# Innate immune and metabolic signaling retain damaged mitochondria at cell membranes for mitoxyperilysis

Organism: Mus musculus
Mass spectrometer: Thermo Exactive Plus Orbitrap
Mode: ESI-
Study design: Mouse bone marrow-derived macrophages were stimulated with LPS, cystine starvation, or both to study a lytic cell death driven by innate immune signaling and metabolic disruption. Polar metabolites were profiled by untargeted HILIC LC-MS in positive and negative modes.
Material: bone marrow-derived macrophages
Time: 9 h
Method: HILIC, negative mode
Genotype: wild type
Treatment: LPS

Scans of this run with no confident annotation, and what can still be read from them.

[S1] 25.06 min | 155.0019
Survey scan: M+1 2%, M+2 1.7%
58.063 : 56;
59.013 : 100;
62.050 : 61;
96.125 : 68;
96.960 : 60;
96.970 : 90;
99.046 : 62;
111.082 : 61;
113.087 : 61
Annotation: Ion formula probably C3H7O5S-.

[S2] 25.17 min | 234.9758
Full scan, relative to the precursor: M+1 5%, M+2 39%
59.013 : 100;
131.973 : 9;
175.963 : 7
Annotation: Low-mass fragments fit 59.013 C2H3O2-. Candidate ion formulas, none certain: C6H4ClN2O6- (100% of fragment height). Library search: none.

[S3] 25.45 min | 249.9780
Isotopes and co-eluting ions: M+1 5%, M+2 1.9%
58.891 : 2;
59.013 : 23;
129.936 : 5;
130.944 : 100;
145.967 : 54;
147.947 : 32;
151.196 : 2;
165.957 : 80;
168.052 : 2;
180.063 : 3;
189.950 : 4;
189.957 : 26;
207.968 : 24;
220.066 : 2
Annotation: Reads as inorganic or metal-containing ion.
